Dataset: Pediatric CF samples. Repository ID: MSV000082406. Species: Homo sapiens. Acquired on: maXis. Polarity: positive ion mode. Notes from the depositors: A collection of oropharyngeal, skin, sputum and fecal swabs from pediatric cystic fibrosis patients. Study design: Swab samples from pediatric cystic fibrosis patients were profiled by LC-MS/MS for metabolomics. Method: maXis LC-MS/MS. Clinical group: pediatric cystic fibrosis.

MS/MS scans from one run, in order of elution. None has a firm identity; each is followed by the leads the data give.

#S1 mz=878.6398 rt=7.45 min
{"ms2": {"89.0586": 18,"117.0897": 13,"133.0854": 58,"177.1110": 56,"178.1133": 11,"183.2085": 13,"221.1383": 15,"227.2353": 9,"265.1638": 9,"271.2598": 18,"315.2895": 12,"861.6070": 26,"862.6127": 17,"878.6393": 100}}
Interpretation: Peaks explained: 221.1383 C10H21O5+, 177.1110 C8H17O4+, 133.0854 C6H13O3+, 89.0586 C4H9O2+. Ion C43H92NO16+, likely [M+NH4]+ of C43H88O16; structure open. Confidence 0.71.
Structure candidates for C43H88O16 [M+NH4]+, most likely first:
- CCCCCCCCCCCCCOCCOCCOCCOCCOCCOCCOCCOCCOCCOCCOCCOCCOCCOCCOCCO (42%)
- CC(C)CCCCCCCCCCOCCOCCOCCOCCOCCOCCOCCOCCOCCOCCOCCOCCOCCOCCOCCO (7%)
- something else (51%)

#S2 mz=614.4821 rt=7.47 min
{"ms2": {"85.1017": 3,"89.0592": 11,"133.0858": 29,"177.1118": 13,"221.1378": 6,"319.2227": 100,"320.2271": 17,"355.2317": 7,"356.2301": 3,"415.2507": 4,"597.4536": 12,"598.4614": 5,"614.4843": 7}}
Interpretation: Neutral losses: NH3 to 597.4536. Main product ions: 177.1118 C8H17O4+, 133.0858 C6H13O3+. Ion C31H68NO10+, likely [M+NH4]+ of C31H64O10; structure open. Some main peaks are unassigned, so the spectrum may be mixed.

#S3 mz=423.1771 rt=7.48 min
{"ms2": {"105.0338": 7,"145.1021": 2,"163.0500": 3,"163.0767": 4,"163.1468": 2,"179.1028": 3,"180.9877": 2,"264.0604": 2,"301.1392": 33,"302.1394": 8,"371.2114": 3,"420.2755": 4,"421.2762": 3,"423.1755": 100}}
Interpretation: Assigned ions: 301.1392 C16H22NaO4+, 179.1028 C9H16NaO2+, 163.1468 C12H19+, 105.0338 C7H5O+. Best ion formula, uncertain: C23H28NaO6+. Confidence 0.81.

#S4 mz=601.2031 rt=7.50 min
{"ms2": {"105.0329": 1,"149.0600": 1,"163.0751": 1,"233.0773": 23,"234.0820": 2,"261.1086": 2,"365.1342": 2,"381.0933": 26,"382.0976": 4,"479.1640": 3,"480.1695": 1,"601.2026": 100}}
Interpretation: Ion C32H34NaO10+, likely [M+Na]+ of C32H34O10; structure open. This ion alone may not settle the call. Confidence 0.79.

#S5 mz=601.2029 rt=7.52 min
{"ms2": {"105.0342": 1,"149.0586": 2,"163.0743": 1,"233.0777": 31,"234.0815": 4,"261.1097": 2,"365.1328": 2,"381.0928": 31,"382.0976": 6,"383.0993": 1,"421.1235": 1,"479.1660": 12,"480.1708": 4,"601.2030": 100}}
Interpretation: Ion C32H34NaO10+, likely [M+Na]+ of C32H34O10; structure open. This ion alone may not settle the call. Confidence 0.82.

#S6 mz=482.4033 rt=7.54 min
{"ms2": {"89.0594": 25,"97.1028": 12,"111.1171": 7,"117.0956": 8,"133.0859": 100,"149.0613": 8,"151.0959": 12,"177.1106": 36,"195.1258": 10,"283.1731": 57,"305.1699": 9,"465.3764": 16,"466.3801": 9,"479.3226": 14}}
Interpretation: Neutral losses: NH3 to 465.3764. Ion C25H56NO7+, likely [M+NH4]+ of C25H52O7; structure open. Class: Organooxygen compounds. This scan alone may not settle the call. Confidence 0.93.
Structure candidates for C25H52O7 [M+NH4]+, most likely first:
- CCCCCCCCCCCCCOCCOCCOCCOCCOCCOCCO (30%)
- CC(C)CCCCCCCCCCOCCOCCOCCOCCOCCOCCO (11%)
- something else (59%)

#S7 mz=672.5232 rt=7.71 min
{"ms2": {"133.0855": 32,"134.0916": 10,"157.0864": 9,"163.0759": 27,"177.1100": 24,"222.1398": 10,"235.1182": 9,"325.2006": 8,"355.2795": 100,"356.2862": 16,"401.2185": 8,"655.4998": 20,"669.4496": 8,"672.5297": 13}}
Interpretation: Best ion formula, uncertain: C34H74NO11+. This scan alone may not settle the call. Some main peaks are unassigned, so the spectrum may be mixed.

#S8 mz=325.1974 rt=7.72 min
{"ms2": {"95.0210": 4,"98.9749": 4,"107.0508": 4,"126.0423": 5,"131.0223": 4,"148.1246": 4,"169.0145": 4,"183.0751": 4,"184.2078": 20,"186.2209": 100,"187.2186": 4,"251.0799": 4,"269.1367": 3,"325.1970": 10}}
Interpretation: Ion formula C16H30NaO5+; adduct and structure open. This ion alone may not settle the call. Some main peaks are unassigned, so the spectrum may be mixed.

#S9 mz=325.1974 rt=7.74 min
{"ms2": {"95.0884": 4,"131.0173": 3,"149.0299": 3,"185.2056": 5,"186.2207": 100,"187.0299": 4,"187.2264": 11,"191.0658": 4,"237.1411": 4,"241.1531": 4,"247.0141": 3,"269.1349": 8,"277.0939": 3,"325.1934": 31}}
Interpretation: Best ion formula, uncertain: C16H30NaO5+. This ion alone may not settle the call. Some main peaks are unassigned, so the spectrum may be mixed.

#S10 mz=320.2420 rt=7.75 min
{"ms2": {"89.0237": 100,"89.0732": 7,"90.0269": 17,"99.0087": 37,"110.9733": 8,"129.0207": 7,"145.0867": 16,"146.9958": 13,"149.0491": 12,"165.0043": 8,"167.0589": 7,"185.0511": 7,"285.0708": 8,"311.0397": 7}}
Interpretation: Best ion formula, uncertain: C16H34NO5+. Confidence 0.63.

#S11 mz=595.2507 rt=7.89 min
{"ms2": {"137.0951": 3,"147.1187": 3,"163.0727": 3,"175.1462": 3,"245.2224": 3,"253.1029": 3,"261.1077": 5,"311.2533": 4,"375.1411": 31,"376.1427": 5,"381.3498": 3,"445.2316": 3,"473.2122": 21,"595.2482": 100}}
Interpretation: Best ion formula, uncertain: C31H40NaO10+. This scan alone may not settle the call. Confidence 0.79.

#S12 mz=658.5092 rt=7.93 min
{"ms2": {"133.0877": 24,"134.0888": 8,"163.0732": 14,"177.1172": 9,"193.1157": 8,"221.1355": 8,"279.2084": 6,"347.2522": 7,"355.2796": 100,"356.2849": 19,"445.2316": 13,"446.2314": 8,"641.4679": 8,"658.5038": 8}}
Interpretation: Best ion formula, uncertain: C33H72NO11+. This scan alone may not settle the call. Some main peaks are unassigned, so the spectrum may be mixed.

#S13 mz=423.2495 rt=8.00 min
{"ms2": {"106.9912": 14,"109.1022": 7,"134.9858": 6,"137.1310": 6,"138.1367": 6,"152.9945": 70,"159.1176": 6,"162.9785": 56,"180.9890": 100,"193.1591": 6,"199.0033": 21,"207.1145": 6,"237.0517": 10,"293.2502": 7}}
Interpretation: Fragment formulas: 237.0517 C8H14O6P+, 207.1145 C9H20O3P+, 193.1591 C13H21O+, 180.9890 C4H6O6P+, 162.9785 C4H4O5P+, 152.9945 C3H6O5P+. [M+H]+ of C20H39O7P; best candidate, uncertain: dibutyl 2-dibutoxyphosphorylbutanedioate, CCCCOC(=O)CC(C(=O)OCCCC)P(=O)(OCCCC)OCCCC. Confidence 0.56.
Structure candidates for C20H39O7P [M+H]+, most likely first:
- dibutyl 2-dibutoxyphosphorylbutanedioate, CCCCOC(=O)CC(C(=O)OCCCC)P(=O)(OCCCC)OCCCC (56%)
- something else (44%)

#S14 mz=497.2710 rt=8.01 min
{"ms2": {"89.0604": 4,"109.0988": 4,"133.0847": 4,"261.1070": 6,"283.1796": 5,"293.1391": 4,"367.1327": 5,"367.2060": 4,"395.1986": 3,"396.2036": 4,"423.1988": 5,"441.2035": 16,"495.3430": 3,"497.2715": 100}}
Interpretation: Ion formula C24H42NaO9+; adduct and structure open. This ion alone may not settle the call.

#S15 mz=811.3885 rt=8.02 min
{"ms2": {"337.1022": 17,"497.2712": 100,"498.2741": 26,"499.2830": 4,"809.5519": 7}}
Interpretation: Ion C42H60NaO14+, likely [M+Na]+ of C42H60O14; structure open. Confidence 0.77.

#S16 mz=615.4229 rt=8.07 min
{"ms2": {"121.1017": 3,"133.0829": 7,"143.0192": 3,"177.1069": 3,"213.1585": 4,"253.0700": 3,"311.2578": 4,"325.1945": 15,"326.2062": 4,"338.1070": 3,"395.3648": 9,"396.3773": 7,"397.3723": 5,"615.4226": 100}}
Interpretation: Best ion formula, uncertain: C35H60NaO7+. This ion alone may not settle the call.

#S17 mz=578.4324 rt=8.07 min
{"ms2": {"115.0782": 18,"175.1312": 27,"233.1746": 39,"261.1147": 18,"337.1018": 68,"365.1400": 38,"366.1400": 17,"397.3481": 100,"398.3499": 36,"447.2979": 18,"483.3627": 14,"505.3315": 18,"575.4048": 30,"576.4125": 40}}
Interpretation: No formula scored well. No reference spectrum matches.

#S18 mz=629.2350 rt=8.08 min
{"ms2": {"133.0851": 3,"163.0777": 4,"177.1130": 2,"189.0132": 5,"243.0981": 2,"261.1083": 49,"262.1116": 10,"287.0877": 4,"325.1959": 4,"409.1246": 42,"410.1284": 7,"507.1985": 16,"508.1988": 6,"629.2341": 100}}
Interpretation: Assigned ions: 409.1246 C21H22NaO7+, 287.0877 C14H16NaO5+, 261.1083 C13H18NaO4+, 243.0981 C13H16NaO3+. Best ion formula, uncertain: C34H38NaO10+. Confidence 0.65.

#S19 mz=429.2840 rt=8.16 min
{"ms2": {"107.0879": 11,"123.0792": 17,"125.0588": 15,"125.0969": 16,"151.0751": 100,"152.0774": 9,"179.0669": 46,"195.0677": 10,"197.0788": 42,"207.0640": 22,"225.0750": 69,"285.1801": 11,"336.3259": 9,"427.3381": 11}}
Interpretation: Ion C23H41O7+, likely [M+H]+ of C23H40O7; structure open. This scan alone may not settle the call. Confidence 0.80.

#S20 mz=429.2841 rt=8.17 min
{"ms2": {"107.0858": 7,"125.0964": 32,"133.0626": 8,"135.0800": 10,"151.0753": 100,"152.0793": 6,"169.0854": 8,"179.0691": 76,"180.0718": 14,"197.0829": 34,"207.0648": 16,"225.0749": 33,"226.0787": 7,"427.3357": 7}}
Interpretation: Fragment formulas: 179.0691 C10H11O3+, 151.0753 C9H11O2+. Ion C23H41O7+, likely [M+H]+ of C23H40O7; structure open. Confidence 0.84.

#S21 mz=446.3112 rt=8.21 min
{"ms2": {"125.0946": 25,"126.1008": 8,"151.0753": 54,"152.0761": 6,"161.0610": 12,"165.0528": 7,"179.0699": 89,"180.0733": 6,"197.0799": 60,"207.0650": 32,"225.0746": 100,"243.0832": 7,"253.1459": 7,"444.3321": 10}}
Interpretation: Fragments: 225.0746 C11H13O5+, 179.0699 C10H11O3+. Ion C23H44NO7+, likely [M+NH4]+ of C23H40O7; structure open. Confidence 0.80.

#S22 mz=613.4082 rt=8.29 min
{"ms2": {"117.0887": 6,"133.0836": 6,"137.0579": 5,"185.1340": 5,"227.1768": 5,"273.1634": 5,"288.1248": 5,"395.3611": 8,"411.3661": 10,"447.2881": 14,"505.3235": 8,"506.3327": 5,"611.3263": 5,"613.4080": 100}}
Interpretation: Best ion formula, uncertain: C35H58NaO7+. This scan alone may not settle the call.

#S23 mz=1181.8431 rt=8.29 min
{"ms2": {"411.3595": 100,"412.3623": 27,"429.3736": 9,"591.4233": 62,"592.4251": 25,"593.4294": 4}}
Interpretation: Fragments: 429.3736 C29H49O2+, 411.3595 C29H47O+. Ion formula C70H117O14+; adduct and structure open. Some main peaks are unassigned, so the spectrum may be mixed.

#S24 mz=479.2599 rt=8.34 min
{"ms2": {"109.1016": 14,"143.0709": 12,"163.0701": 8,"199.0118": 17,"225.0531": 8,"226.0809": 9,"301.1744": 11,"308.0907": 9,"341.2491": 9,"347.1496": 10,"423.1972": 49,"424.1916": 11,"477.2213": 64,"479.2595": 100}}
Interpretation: Neutral losses: C4H8 to 423.1972. Ion formula C24H40NaO8+; adduct and structure open. This ion alone may not settle the call.

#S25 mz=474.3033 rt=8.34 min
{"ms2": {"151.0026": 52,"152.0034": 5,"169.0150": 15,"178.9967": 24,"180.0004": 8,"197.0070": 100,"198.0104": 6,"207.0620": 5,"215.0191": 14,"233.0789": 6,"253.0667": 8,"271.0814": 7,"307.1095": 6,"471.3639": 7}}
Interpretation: Ion C24H44NO8+, likely [M+NH4]+ of C24H40O8; structure open. Class: Carboxylic acids and derivatives. Confidence 0.88.
Structure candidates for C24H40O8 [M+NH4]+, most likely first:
- CC(C)COC(=O)C1C(C(=O)OCC(C)C)C(C(=O)OCC(C)C)C1C(=O)OCC(C)C (17%)
- CCCCOC(=O)C1C(C(=O)OCCCC)C(C(=O)OCCCC)C1C(=O)OCCCC (in silico) (6%)
- something else (77%)

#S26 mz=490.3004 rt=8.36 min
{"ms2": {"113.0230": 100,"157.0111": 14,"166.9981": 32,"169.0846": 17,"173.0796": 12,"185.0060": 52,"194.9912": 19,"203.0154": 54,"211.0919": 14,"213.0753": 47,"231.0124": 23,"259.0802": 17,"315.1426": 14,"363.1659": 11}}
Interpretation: By mass alone: 113.0230 C5H5O3+. No formula scored well. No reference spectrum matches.

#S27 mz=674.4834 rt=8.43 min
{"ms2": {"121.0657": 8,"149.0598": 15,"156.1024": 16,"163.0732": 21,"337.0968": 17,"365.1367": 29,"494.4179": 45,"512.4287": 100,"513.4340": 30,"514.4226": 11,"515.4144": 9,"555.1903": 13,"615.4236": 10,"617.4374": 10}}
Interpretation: A weak lead: HexCer 30:2;O4, C36H67NO10, [M+H]+. This scan alone may not settle the call. Confidence 0.53.

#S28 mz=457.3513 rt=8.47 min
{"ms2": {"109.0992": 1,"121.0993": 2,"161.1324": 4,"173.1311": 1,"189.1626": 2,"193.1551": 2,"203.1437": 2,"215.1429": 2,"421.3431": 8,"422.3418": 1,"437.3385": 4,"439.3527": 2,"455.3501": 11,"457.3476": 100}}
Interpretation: By mass alone: 173.1311 C13H17+, 161.1324 C12H17+. No formula scored well. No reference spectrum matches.

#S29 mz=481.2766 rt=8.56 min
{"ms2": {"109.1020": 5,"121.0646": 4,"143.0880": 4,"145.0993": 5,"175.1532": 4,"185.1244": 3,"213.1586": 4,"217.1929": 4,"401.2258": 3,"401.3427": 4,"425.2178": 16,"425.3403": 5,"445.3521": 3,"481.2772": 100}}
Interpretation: Best ion formula, uncertain: C24H42NaO8+. This ion alone may not settle the call.
